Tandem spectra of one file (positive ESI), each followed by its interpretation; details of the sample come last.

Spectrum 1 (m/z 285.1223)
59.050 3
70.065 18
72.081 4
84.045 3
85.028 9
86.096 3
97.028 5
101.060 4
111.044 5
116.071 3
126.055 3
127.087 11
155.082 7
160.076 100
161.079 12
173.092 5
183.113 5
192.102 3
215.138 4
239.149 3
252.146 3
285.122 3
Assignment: Candidate ion formulas, none certain: C11H18ClN6O+ (score 0.10, explains 46%). Low-mass fragments fit 155.082 C7H11N2O2+, 127.087 C6H11N2O+, 111.044 C6H7O2+, 85.028 C4H5O2+, 70.065 C4H8N+. Elutes at 55 s.

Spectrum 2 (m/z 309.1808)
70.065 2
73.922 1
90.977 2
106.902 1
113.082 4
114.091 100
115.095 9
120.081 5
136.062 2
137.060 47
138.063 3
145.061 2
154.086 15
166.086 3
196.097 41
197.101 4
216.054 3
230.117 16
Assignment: Ion C16H25N2O4+, likely [M+H]+ of C16H24N2O4; structure open. (p = 0.79). Elutes at 66 s.
Peak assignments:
- 114.091 C6H12NO+
- 120.081 C8H10N+
- 137.060 C8H9O2+
- 154.086 C8H12NO2+
- 196.097 C10H14NO3+
- 230.117 C14H16NO2+ loss of C2H9NO2

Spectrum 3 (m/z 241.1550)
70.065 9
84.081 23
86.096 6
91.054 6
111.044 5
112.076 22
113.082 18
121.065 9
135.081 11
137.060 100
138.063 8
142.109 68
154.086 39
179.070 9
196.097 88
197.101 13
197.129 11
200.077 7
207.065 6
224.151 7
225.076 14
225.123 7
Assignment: Ion formula probably C12H21N2O3+. Likely class: Phenols. (p = 0.82). Elutes at 67 s.
Peak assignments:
- 70.065 C4H8N+
- 84.081 C5H10N+
- 86.096 C5H12N+
- 91.054 C7H7+
- 111.044 C6H7O2+
- 112.076 C6H10NO+
- 121.065 C8H9O+
- 135.081 C9H11O+
- 137.060 C8H9O2+
- 154.086 C8H12NO2+ loss of C4H9NO
- 196.097 C10H14NO3+ loss of C2H7N
- 197.129 C10H17N2O2+ loss of C2H4O
- 225.123 C11H17N2O3+ loss of CH4
Candidates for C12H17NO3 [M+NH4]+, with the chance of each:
- N-[2-(3,4-dihydroxyphenyl)ethyl]butanamide, CCCC(=O)NCCc1ccc(O)c(O)c1 (in silico) (0.14)
- other (0.86)

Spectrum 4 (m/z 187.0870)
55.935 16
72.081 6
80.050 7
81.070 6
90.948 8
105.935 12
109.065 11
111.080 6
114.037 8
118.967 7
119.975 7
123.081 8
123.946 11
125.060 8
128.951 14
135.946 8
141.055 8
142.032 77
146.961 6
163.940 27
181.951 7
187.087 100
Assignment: Low-mass fragments fit 123.081 C8H11O+, 111.080 C7H11O+, 109.065 C7H9O+, 81.070 C6H9+, 80.050 C5H6N+. Elutes at 72 s.

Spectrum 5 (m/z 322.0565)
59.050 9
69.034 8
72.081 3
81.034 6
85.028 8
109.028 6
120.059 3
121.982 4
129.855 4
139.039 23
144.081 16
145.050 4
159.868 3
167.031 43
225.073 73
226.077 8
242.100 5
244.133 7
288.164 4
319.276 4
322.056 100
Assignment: Ion formula probably C9H17NNaO8S+. (p = 0.53). Elutes at 74 s.
Peak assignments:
- 59.050 C3H7O+
- 69.034 C4H5O+
- 81.034 C5H5O+
- 85.028 C4H5O2+
- 109.028 C6H5O2+
- 139.039 C7H7O3+
- 145.050 C6H9O4+
- 167.031 C6H8NaO4+
- 225.073 C9H14NaO5+ loss of H3NO3S
- 242.100 C9H17NNaO5+ loss of SO3
- 322.056 precursor
Candidates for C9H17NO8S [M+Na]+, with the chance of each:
- CC1(C)OC2C(O)C(O)COC2(COS(N)(=O)=O)O1 (0.07)
- CC1(C)OC2COC(O)(COS(N)(=O)=O)C(O)C2O1 (0.03)
- other (0.90)

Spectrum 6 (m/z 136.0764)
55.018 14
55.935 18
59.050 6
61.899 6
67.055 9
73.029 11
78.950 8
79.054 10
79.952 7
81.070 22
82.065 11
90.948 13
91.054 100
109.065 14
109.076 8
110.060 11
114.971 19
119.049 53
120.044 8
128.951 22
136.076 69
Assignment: Neutral losses: NH3 to 119.049, HCN to 109.065, CH3NO to 91.054. Low-mass fragments fit 110.060 C6H8NO+, 109.065 C7H9O+, 91.054 C7H7+, 82.065 C5H8N+, 81.070 C6H9+, 79.054 C6H7+, 67.055 C5H7+, 55.018 C3H3O+. Elutes at 74 s.

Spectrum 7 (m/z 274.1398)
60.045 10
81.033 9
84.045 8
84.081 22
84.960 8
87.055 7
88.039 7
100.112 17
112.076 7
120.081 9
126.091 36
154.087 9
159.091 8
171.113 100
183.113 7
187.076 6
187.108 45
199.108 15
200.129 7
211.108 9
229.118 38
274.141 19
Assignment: Ion C11H20N3O5+, likely [M+H]+ of C11H19N3O5; structure open. (p = 0.80). Elutes at 77 s.
Peak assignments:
- 60.045 C2H6NO+
- 81.033 C5H5O+
- 84.045 C4H6NO+
- 84.081 C5H10N+
- 87.055 C3H7N2O+
- 88.039 C3H6NO2+
- 100.112 C6H14N+
- 112.076 C6H10NO+
- 120.081 C8H10N+
- 126.091 C7H12NO+
- 154.087 C8H12NO2+
- 159.091 C10H11N2+
- 171.113 C8H15N2O2+
- 183.113 C9H15N2O2+ loss of C2H5NO3
- 187.108 C8H15N2O3+ loss of C3H5NO2
- 199.108 C9H15N2O3+ loss of C2H5NO2
- 200.129 C10H18NO3+ loss of CH2N2O2
- 211.108 C10H15N2O3+ loss of CH5NO2
- 229.118 C10H17N2O4+ loss of CH3NO
- 274.141 precursor

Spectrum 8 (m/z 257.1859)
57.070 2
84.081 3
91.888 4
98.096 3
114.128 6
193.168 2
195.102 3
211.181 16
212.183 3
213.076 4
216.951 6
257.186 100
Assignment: Ion formula probably C13H25N2O3+. Likely class: Carboxylic acids and derivatives. (p = 0.86). Elutes at 82 s.
Peak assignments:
- 57.070 C4H9+
- 84.081 C5H10N+
- 98.096 C6H12N+
- 114.128 C7H16N+
- 211.181 C12H23N2O+ loss of CH2O2
- 257.186 precursor

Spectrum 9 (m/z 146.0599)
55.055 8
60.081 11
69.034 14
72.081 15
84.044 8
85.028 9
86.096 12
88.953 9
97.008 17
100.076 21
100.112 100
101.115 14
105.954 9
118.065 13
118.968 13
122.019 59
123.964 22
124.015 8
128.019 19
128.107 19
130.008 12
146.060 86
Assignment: Ion formula probably C9H8NO+. Much of the strong signal is not assigned to this ion. Elutes at 92 s.

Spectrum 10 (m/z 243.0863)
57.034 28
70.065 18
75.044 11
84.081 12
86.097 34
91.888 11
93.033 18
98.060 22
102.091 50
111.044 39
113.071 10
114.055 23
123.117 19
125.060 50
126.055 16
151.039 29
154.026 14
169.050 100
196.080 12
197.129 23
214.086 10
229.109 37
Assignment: Neutral losses: C5H8O4 to 111.044. Low-mass fragments fit 169.050 C8H9O4+, 126.055 C6H8NO2+, 125.060 C7H9O2+, 114.055 C5H8NO2+, 113.071 C5H9N2O+, 111.044 C6H7O2+, 98.060 C5H8NO+, 93.033 C6H5O+, 84.081 C5H10N+, 75.044 C3H7O2+, 70.065 C4H8N+, 57.034 C3H5O+. Elutes at 93 s.

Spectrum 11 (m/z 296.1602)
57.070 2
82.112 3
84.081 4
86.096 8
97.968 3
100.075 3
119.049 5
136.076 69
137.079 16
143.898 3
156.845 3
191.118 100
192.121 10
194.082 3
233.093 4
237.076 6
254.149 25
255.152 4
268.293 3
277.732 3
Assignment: Ion formula probably C14H22N3O4+. (p = 0.80). Elutes at 95 s.
Peak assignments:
- 84.081 C5H10N+
- 86.096 C5H12N+
- 119.049 C8H7O+
- 136.076 C8H10NO+
- 191.118 C11H15N2O+
- 254.149 C12H20N3O3+ loss of C2H2O

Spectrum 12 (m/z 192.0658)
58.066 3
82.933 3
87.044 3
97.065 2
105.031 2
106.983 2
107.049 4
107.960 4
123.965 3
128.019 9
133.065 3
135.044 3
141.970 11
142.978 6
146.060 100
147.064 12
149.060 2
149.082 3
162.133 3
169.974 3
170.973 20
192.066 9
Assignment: Tentatively 5-hydroxyindole-3-acetic acid, O=C(O)Cc1c[nH]c2ccc(O)cc12 (C10H9NO3, [M+H]+). Likely class: Indoles and derivatives. (p = 0.53). Elutes at 106 s.
Peak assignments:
- 146.060 C9H8NO+ loss of CH2O2
- 192.066 precursor
Candidates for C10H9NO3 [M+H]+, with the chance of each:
- 5-hydroxyindole-3-acetic acid, O=C(O)Cc1c[nH]c2ccc(O)cc12 (0.53)
- (2-oxo-2,3-dihydro-1H-indol-3-yl)acetic acid, O=C(O)CC1C(O)=Nc2ccccc21 (0.07)
- other (0.40)

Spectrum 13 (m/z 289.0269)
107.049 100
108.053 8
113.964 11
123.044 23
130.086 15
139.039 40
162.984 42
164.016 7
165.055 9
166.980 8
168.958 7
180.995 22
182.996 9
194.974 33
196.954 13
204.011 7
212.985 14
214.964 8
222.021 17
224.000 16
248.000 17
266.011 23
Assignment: Low-mass fragments fit 123.044 C7H7O2+, 107.049 C7H7O+. Elutes at 107 s.

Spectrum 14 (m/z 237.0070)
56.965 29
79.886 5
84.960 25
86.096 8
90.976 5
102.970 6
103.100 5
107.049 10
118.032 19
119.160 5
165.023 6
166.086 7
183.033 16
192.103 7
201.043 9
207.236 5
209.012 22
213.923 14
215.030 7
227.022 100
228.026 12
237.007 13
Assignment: Probably not a sample metabolite as such: calcium adduct ion, CaC9H9O5+. (p = 0.63). Elutes at 107 s.

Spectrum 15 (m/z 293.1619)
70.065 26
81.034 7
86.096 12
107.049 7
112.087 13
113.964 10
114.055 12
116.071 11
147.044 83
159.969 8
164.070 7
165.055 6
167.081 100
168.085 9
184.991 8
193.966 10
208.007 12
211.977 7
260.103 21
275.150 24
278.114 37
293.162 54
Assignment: Low-mass fragments fit 167.081 C8H11N2O2+, 116.071 C5H10NO2+, 114.055 C5H8NO2+, 112.087 C5H10N3+, 107.049 C7H7O+, 86.096 C5H12N+, 81.034 C5H5O+, 70.065 C4H8N+. Elutes at 108 s.

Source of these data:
Sample origin: Homo sapiens
Instrument: Q Exactive
Method: positive mode, Q Exactive
Clinical group: schizophrenia
Material: stool
Study: Schizophrenia and aging study
